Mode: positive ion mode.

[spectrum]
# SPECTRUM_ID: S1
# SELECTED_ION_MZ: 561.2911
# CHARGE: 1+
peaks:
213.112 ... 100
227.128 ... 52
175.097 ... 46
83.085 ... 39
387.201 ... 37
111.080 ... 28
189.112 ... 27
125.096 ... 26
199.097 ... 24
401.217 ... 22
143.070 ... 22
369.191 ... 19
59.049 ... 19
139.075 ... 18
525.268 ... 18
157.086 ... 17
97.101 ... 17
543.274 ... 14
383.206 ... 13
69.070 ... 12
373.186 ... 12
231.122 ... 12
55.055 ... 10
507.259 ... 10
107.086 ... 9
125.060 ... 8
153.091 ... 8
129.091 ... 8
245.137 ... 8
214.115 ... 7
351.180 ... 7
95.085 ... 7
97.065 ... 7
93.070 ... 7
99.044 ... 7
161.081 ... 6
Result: Best ion formula, uncertain: C27H45O12+. Retention 312 s.
Peak formulas, by exact mass: 55.055: C4H7+; 59.049: C3H7O+; 69.070: C5H9+; 83.085: C6H11+; 93.070: C7H9+; 95.085: C7H11+; 97.065: C6H9O+; 97.101: C7H13+; 99.044: C5H7O2+; 107.086: C8H11+; 111.080: C7H11O+; 125.060: C7H9O2+; 125.096: C8H13O+; 129.091: C7H13O2+; 139.075: C8H11O2+; 143.070: C7H11O3+; 153.091: C9H13O2+; 157.086: C8H13O3+; 161.081: C7H13O4+; 175.097: C8H15O4+; 189.112: C9H17O4+; 199.097: C10H15O4+; 213.112: C11H17O4+; 227.128: C12H19O4+; 231.122: C11H19O5+; 245.137: C12H21O5+; 351.180: C19H27O6+; 369.191: C19H29O7+; 373.186: C18H29O8+; 383.206: C20H31O7+; 387.201: C19H31O8+; 401.217: C20H33O8+; 507.259: C27H39O9+ (loss of 3 H2O); 525.268: C27H41O10+ (loss of 2 H2O)

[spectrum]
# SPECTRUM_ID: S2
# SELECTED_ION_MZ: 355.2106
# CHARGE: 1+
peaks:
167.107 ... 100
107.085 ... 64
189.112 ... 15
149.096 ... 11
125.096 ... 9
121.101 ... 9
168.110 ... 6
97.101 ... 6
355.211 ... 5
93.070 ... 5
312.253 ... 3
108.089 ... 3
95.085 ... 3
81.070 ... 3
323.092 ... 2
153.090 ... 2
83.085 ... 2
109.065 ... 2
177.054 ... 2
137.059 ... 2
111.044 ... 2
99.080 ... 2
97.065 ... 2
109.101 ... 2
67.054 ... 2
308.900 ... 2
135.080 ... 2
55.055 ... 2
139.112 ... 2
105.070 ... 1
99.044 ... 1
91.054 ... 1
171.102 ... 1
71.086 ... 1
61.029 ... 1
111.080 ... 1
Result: C19H31O6+; most likely C19H30O6 as [M+H]+. No structure assigned. Confidence 0.89. Retention 310 s.
Peak formulas, by exact mass: 93.070: C7H9+; 97.101: C7H13+; 107.085: C8H11+; 121.101: C9H13+; 125.096: C8H13O+; 149.096: C10H13O+; 167.107: C10H15O2+; 189.112: C9H17O4+; 355.211: precursor

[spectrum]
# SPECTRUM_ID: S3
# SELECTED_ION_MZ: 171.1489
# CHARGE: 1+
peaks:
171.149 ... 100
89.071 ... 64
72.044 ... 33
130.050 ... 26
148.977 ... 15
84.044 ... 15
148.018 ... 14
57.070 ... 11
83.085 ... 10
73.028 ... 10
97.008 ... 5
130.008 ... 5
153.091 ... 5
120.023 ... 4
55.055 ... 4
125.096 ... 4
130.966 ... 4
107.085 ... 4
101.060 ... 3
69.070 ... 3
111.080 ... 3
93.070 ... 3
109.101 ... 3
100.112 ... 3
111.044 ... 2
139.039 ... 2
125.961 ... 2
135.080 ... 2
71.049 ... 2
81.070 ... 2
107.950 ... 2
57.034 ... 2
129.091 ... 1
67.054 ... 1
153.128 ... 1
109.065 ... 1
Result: C9H19N2O+; most likely C9H18N2O as [M+H]+. No structure assigned. Confidence 0.89. Retention 313 s.
Peak formulas, by exact mass: 55.055: C4H7+; 57.070: C4H9+; 69.070: C5H9+; 72.044: C3H6NO+ (loss of C6H13N); 83.085: C6H11+ (loss of C3H8N2O); 84.044: C4H6NO+ (loss of C5H13N); 89.071: C3H9N2O+ (loss of C6H10); 93.070: C7H9+ (loss of C2H10N2O); 107.085: C8H11+ (loss of CH8N2O); 109.101: C8H13+ (loss of CH6N2O); 111.080: C7H11O+ (loss of C2H8N2); 125.096: C8H13O+ (loss of CH6N2); 171.149: precursor
Structure candidates for C9H18N2O [M+H]+, most likely first: 3-Cyclohexyl-1,1-dimethylurea, CN(C)C(=O)NC1CCCCC1 (0.14); not listed (0.86)

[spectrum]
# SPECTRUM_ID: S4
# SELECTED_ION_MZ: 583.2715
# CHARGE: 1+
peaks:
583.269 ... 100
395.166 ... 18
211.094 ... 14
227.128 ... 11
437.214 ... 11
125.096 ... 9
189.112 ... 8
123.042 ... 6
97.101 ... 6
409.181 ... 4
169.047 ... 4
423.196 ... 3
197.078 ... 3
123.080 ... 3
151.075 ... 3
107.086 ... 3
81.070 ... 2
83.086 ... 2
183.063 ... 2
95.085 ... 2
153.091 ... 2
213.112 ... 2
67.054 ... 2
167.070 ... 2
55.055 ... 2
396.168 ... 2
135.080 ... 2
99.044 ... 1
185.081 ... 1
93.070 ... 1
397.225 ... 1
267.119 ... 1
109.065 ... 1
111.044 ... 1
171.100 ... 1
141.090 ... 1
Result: Best ion formula, uncertain: C27H44NaO12+. Retention 315 s.
Peak formulas, by exact mass: 55.055: C4H7+; 67.054: C5H7+; 81.070: C6H9+; 83.086: C6H11+; 93.070: C7H9+; 95.085: C7H11+; 97.101: C7H13+; 99.044: C5H7O2+; 107.086: C8H11+; 109.065: C7H9O+; 111.044: C6H7O2+; 123.042: C5H8NaO2+; 123.080: C8H11O+; 125.096: C8H13O+; 135.080: C9H11O+; 141.090: C8H13O2+; 151.075: C9H11O2+; 153.091: C9H13O2+; 167.070: C9H11O3+; 169.047: C6H10NaO4+; 171.100: C9H15O3+; 183.063: C7H12NaO4+; 185.081: C9H13O4+; 189.112: C9H17O4+; 197.078: C8H14NaO4+; 211.094: C9H16NaO4+; 213.112: C11H17O4+; 227.128: C12H19O4+; 395.166: C18H28NaO8+; 437.214: C21H34NaO8+; 583.269: precursor

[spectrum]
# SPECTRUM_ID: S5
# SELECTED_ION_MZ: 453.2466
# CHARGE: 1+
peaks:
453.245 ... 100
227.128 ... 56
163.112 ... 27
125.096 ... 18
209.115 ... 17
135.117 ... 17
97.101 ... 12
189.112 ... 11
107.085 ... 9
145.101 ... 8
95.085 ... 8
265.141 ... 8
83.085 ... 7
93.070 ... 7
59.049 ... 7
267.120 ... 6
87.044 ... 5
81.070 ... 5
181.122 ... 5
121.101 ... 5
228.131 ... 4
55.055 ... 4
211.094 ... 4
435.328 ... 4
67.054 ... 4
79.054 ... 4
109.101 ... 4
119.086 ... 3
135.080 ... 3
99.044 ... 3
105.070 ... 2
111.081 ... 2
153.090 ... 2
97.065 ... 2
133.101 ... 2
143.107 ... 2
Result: Possibly a dimer of the ion at 227.128. Small ions: 163.112 C11H15O+, 145.101 C11H13+, 135.117 C10H15+, 135.080 C9H11O+, 125.096 C8H13O+, 121.101 C9H13+, 119.086 C9H11+, 109.101 C8H13+, 107.085 C8H11+, 99.044 C5H7O2+, 97.101 C7H13+, 95.085 C7H11+, 93.070 C7H9+, 87.044 C4H7O2+, 83.085 C6H11+, 81.070 C6H9+, 79.054 C6H7+, 67.054 C5H7+, 59.049 C3H7O+, 55.055 C4H7+. No formula scored well. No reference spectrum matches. Retention 312 s.

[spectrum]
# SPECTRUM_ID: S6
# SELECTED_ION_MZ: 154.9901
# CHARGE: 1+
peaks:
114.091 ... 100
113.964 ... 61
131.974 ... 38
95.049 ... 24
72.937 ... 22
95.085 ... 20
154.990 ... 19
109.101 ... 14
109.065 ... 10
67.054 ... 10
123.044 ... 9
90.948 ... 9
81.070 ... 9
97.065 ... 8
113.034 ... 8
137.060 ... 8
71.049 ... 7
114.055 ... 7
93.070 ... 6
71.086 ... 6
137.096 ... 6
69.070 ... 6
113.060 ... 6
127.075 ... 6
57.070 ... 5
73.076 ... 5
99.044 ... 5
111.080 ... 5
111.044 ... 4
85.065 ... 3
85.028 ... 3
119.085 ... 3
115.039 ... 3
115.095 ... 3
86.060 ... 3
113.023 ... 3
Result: Likely iron adduct ion: FeC4H7N2O+. A better scan would help confirm this. Confidence 0.87. Retention 311 s.

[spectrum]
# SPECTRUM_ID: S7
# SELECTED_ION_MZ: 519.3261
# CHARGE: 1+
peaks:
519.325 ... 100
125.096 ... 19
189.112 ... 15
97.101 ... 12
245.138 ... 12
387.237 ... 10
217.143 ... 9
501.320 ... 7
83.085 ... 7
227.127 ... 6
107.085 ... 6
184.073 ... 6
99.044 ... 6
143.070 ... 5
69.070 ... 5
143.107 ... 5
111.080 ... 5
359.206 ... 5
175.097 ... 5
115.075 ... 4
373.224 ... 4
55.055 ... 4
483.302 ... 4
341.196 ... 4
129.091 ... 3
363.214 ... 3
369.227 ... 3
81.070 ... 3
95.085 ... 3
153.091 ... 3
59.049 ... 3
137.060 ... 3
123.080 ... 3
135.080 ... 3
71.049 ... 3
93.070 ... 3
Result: Small ions: 143.107 C8H15O2+, 143.070 C7H11O3+, 137.060 C8H9O2+, 135.080 C9H11O+, 129.091 C7H13O2+, 125.096 C8H13O+, 123.080 C8H11O+, 115.075 C6H11O2+, 111.080 C7H11O+, 107.085 C8H11+, 99.044 C5H7O2+, 97.101 C7H13+, 95.085 C7H11+, 93.070 C7H9+, 83.085 C6H11+, 81.070 C6H9+, 71.049 C4H7O+, 69.070 C5H9+, 59.049 C3H7O+, 55.055 C4H7+. Formula candidates: C25H47N2O9+, score 0.09. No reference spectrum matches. Retention 310 s.

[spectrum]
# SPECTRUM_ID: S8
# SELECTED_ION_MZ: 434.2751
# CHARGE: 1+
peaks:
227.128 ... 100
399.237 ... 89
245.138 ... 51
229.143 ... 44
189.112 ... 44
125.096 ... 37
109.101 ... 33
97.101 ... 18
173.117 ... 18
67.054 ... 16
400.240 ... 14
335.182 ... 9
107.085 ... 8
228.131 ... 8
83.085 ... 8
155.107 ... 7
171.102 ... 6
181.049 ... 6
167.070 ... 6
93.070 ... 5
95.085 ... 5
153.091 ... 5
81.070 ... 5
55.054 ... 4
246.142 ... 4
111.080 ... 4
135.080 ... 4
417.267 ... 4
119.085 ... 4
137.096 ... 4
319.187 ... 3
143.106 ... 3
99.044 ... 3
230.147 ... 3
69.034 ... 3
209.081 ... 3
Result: C21H40NO8+; most likely C21H36O8 as [M+NH4]+. No structure assigned. Confidence 0.98. Retention 310 s.
Peak formulas, by exact mass: 55.054: C4H7+; 67.054: C5H7+; 81.070: C6H9+; 83.085: C6H11+; 93.070: C7H9+; 95.085: C7H11+; 97.101: C7H13+; 107.085: C8H11+; 109.101: C8H13+; 111.080: C7H11O+; 125.096: C8H13O+; 135.080: C9H11O+; 153.091: C9H13O2+; 155.107: C9H15O2+; 167.070: C9H11O3+; 171.102: C9H15O3+; 173.117: C9H17O3+; 181.049: C9H9O4+; 189.112: C9H17O4+; 227.128: C12H19O4+; 229.143: C12H21O4+; 245.138: C12H21O5+; 399.237: C21H35O7+ (loss of H2O + NH3)

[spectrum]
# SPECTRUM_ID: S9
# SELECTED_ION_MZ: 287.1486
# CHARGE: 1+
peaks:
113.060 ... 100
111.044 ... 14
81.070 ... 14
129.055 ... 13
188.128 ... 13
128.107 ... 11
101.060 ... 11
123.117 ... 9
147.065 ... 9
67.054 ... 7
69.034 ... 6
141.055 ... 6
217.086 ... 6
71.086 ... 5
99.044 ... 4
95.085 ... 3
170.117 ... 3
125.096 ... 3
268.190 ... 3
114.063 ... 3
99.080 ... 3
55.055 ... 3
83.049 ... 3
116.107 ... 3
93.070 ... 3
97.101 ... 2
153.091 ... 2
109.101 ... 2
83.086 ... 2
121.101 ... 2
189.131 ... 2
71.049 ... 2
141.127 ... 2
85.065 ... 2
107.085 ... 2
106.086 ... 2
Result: Best ion formula, uncertain: C14H23O6+. Confidence 0.63. Retention 309 s.
Peak formulas, by exact mass: 67.054: C5H7+; 69.034: C4H5O+; 71.086: C5H11+; 81.070: C6H9+; 99.044: C5H7O2+; 101.060: C5H9O2+; 111.044: C6H7O2+; 113.060: C6H9O2+; 123.117: C9H15+; 129.055: C6H9O3+; 141.055: C7H9O3+; 147.065: C6H11O4+; 217.086: C13H13O3+ (loss of CH10O3)
Structure candidates for C14H22O6 [M+H]+, most likely first: C=C(C)C(=O)OCCOCCOCCOC(=O)C(=C)C (0.21); not listed (0.79)

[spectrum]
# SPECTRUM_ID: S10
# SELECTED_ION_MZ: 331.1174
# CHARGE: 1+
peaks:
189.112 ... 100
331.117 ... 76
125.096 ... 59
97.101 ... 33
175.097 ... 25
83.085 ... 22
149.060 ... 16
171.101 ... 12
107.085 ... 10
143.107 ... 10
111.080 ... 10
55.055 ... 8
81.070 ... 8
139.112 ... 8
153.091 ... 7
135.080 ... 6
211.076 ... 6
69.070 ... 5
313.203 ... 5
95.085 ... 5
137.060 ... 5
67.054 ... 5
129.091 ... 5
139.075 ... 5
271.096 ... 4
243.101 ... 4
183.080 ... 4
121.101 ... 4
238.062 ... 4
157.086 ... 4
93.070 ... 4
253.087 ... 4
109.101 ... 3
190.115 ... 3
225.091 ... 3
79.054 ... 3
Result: C18H19O6+; most likely C18H18O6 as [M+H]+. No structure assigned. Retention 314 s.

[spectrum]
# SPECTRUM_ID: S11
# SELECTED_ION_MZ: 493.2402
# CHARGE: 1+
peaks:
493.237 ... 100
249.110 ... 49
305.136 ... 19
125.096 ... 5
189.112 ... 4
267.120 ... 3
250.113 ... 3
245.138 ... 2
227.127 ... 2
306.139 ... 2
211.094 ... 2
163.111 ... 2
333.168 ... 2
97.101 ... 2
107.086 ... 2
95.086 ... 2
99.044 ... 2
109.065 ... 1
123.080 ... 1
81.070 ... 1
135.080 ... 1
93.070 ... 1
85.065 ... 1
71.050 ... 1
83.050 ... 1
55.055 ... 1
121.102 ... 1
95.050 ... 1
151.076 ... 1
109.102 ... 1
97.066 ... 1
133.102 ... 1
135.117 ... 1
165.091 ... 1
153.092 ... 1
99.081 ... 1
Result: Small ions: 125.096 C8H13O+. Formula candidates: C24H38NaO9+, score 0.32. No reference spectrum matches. Retention 312 s.

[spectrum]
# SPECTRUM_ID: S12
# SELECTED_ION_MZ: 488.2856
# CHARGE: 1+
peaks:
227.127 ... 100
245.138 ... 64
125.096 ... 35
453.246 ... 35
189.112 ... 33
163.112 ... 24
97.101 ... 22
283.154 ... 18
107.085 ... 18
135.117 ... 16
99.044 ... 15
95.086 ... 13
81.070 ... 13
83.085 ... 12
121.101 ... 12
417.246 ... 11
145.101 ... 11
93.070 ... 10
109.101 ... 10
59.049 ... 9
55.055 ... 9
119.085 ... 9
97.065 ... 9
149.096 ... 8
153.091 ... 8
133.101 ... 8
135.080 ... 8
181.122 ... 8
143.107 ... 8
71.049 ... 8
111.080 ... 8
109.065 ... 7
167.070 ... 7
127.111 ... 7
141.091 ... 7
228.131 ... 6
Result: Best ion formula, uncertain: C24H42NO9+. This ion alone may not settle the call. Confidence 0.57. Retention 313 s.
Peak formulas, by exact mass: 55.055: C4H7+; 59.049: C3H7O+; 71.049: C4H7O+; 81.070: C6H9+; 83.085: C6H11+; 93.070: C7H9+; 95.086: C7H11+; 97.065: C6H9O+; 97.101: C7H13+; 99.044: C5H7O2+; 107.085: C8H11+; 109.065: C7H9O+; 109.101: C8H13+; 111.080: C7H11O+; 119.085: C9H11+; 121.101: C9H13+; 125.096: C8H13O+; 127.111: C8H15O+; 133.101: C10H13+; 135.080: C9H11O+; 135.117: C10H15+; 141.091: C8H13O2+; 143.107: C8H15O2+; 145.101: C11H13+; 149.096: C10H13O+; 153.091: C9H13O2+; 163.112: C11H15O+; 167.070: C9H11O3+; 181.122: C11H17O2+; 189.112: C9H17O4+; 227.127: C12H19O4+; 245.138: C12H21O5+; 283.154: C15H23O5+

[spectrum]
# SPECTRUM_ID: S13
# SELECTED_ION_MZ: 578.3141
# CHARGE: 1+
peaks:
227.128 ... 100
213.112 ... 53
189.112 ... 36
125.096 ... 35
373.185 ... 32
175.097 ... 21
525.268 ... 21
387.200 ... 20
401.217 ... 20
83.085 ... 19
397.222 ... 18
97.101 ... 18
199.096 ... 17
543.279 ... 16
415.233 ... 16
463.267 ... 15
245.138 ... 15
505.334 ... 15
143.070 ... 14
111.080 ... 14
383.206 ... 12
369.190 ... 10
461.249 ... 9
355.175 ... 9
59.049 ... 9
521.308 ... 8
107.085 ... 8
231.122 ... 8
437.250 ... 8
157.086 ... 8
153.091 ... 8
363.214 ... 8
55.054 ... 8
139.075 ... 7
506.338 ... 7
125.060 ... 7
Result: Best ion formula, uncertain: C27H48NO12+. Retention 314 s.
Peak formulas, by exact mass: 55.054: C4H7+; 59.049: C3H7O+; 83.085: C6H11+; 97.101: C7H13+; 107.085: C8H11+; 111.080: C7H11O+; 125.060: C7H9O2+; 125.096: C8H13O+; 139.075: C8H11O2+; 143.070: C7H11O3+; 153.091: C9H13O2+; 157.086: C8H13O3+; 175.097: C8H15O4+; 189.112: C9H17O4+; 199.096: C10H15O4+; 213.112: C11H17O4+; 227.128: C12H19O4+; 231.122: C11H19O5+; 245.138: C12H21O5+; 355.175: C18H27O7+; 369.190: C19H29O7+; 373.185: C18H29O8+; 383.206: C20H31O7+; 387.200: C19H31O8+; 397.222: C21H33O7+; 401.217: C20H33O8+; 415.233: C21H35O8+; 525.268: C27H41O10+ (loss of 2 H2O + NH3); 543.279: C27H43O11+ (loss of H2O + NH3)

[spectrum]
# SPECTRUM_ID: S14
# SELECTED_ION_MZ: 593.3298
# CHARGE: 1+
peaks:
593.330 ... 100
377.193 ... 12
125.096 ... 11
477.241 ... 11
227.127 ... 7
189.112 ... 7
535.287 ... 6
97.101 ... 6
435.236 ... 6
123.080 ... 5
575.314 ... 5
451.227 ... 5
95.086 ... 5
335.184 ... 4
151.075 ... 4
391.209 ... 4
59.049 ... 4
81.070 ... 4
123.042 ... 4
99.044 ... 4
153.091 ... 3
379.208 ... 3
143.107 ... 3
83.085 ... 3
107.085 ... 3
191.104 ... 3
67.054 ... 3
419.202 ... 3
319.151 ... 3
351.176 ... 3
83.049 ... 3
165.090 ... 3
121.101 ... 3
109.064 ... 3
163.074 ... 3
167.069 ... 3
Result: Best ion formula, uncertain: C30H50NaO10+. Confidence 0.60. Retention 309 s.
Peak formulas, by exact mass: 59.049: C3H7O+; 67.054: C5H7+; 81.070: C6H9+; 83.049: C5H7O+; 83.085: C6H11+; 95.086: C7H11+; 97.101: C7H13+; 99.044: C5H7O2+; 107.085: C8H11+; 109.064: C7H9O+; 121.101: C9H13+; 123.042: C5H8NaO2+; 123.080: C8H11O+; 125.096: C8H13O+; 143.107: C8H15O2+; 151.075: C9H11O2+; 153.091: C9H13O2+; 163.074: C8H12NaO2+; 167.069: C9H11O3+; 189.112: C9H17O4+; 191.104: C10H16NaO2+; 227.127: C12H19O4+; 319.151: C16H24NaO5+; 335.184: C19H27O5+; 351.176: C17H28NaO6+; 377.193: C19H30NaO6+; 379.208: C19H32NaO6+; 391.209: C20H32NaO6+; 419.202: C21H32NaO7+; 535.287: C27H44NaO9+ (loss of C3H6O); 593.330: precursor

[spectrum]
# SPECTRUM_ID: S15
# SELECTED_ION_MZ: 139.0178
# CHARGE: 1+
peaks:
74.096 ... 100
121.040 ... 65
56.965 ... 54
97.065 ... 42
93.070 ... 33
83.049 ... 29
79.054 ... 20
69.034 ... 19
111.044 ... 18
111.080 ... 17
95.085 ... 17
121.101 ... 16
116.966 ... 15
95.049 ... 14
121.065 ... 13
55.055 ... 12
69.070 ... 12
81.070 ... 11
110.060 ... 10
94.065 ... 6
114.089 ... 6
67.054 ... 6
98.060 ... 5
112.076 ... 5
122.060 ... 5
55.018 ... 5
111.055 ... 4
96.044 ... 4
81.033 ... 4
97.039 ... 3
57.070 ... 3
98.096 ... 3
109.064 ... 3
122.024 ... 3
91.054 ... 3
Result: Small ions: 55.055 C4H7+. No formula scored well. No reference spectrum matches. Retention 310 s.

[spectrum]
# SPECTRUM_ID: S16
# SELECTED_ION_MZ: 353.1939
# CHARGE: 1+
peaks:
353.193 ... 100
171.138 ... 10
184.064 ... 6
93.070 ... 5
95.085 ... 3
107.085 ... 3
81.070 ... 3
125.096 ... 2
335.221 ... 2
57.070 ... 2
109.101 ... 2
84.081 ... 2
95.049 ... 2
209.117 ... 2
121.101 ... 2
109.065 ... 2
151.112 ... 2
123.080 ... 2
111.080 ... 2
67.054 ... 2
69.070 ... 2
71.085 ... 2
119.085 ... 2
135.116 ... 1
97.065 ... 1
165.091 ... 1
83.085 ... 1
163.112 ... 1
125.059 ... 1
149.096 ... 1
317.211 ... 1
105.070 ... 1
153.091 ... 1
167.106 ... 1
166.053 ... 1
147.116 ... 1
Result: Small ions: 171.138 C10H19O2+, 163.112 C11H15O+, 151.112 C10H15O+, 149.096 C10H13O+, 147.116 C11H15+, 135.116 C10H15+, 125.096 C8H13O+, 125.059 C7H9O2+, 123.080 C8H11O+, 121.101 C9H13+, 119.085 C9H11+, 111.080 C7H11O+, 109.101 C8H13+, 109.065 C7H9O+, 107.085 C8H11+, 105.070 C8H9+, 97.065 C6H9O+, 95.085 C7H11+, 95.049 C6H7O+, 93.070 C7H9+, 84.081 C5H10N+, 83.085 C6H11+, 81.070 C6H9+, 71.085 C5H11+, 69.070 C5H9+, 67.054 C5H7+, 57.070 C4H9+. No formula scored well. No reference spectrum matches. Retention 315 s.

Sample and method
Source given for the study: built environment
Instrument: Q Exactive
Run details: extract: 50% ethanol; material: metal surface swab; surface location: 2nd floor west wing stairwell door handle; method: C18 positive ESI Q Exactive Plus; setting: research building
Title: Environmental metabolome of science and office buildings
